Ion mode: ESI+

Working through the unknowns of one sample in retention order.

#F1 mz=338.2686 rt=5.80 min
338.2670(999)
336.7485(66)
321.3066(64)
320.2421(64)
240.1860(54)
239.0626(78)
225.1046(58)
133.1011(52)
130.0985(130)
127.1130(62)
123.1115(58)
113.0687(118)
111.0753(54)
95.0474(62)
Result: Best ion formula, uncertain: C20H36NO3+.

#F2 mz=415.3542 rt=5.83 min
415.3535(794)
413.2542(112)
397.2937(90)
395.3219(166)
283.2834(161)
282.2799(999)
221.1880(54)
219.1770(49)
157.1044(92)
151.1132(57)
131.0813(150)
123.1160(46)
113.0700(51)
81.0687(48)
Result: Small ions: 131.0813 C5H11N2O2+, 113.0700 C5H9N2O+.

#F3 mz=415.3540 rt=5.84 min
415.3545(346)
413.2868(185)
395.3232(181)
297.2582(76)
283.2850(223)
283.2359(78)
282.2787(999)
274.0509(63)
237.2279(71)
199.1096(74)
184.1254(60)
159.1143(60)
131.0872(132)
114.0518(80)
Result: Tentative formulas, best first: C23H47N2O4+ 0.14.

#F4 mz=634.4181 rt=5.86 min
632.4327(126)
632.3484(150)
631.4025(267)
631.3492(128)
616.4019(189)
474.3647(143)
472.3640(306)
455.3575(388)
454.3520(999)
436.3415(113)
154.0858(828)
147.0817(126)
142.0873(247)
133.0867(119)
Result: Mass differences fit C6H10O5 to 472.3640, C6H12O6 to 454.3520. Small ions: 154.0858 C8H12NO2+.

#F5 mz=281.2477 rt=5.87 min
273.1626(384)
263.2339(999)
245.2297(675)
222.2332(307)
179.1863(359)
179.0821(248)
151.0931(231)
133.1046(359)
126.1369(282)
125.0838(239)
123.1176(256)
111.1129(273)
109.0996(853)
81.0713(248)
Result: The ion is C18H33O2+.

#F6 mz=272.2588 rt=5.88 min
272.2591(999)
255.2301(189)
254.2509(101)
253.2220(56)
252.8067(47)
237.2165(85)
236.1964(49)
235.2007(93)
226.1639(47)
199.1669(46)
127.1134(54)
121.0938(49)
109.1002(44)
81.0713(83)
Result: The ion is C16H34NO2+.

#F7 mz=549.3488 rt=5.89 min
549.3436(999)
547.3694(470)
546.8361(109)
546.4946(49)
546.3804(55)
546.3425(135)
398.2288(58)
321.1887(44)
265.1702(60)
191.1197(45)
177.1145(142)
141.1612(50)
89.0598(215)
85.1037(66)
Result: Small ions: 89.0598 C4H9O2+. Commonly read as 89.0598 (polyethylene glycol unit), though other structures fit.

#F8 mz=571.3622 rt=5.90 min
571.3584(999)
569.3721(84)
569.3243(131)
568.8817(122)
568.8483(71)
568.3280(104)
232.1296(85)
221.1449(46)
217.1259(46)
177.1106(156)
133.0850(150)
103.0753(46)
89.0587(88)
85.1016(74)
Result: Small ions: 103.0753 C5H11O2+, 85.1016 C6H13+.

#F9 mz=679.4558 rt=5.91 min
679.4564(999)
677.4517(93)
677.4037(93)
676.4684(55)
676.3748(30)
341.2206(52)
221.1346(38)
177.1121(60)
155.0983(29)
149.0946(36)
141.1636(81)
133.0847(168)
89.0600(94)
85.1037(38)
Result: Small ions: 141.1636 C10H21+, 89.0600 C4H9O2+. Commonly read as 89.0600 (polyethylene glycol unit), though other structures fit.

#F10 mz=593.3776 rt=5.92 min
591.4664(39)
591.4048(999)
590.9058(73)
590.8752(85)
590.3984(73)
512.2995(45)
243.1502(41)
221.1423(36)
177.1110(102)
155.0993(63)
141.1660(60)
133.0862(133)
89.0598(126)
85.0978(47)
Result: Small ions: 133.0862 C6H13O3+, 89.0598 C4H9O2+.

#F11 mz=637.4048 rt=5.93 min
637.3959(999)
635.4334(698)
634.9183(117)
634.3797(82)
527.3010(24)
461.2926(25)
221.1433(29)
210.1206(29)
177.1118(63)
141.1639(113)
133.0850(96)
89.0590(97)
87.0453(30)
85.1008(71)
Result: Small ions: 141.1639 C10H21+, 89.0590 C4H9O2+, 85.1008 C6H13+.

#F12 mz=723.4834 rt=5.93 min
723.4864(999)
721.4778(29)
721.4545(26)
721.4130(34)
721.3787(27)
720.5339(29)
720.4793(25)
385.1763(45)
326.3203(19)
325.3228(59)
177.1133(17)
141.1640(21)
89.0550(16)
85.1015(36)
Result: Small ions: 141.1640 C10H21+, 85.1015 C6H13+.

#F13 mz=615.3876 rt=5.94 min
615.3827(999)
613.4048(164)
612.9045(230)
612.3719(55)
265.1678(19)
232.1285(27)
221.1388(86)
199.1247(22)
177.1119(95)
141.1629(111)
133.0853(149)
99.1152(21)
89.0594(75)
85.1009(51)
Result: Small ions: 141.1629 C10H21+, 89.0594 C4H9O2+, 85.1009 C6H13+. Commonly read as 89.0594 (polyethylene glycol unit), though other structures fit.

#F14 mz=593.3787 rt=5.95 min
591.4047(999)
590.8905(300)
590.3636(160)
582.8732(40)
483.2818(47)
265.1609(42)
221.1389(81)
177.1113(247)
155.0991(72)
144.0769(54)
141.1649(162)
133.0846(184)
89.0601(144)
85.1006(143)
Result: Small ions: 89.0601 C4H9O2+, 85.1006 C6H13+.

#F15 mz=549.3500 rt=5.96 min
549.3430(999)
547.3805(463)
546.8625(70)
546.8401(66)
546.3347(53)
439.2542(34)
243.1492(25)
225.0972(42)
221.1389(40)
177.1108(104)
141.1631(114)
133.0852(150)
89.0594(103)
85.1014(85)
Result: Small ions: 141.1631 C10H21+, 89.0594 C4H9O2+, 85.1014 C6H13+. Commonly read as 89.0594 (polyethylene glycol unit), though other structures fit.
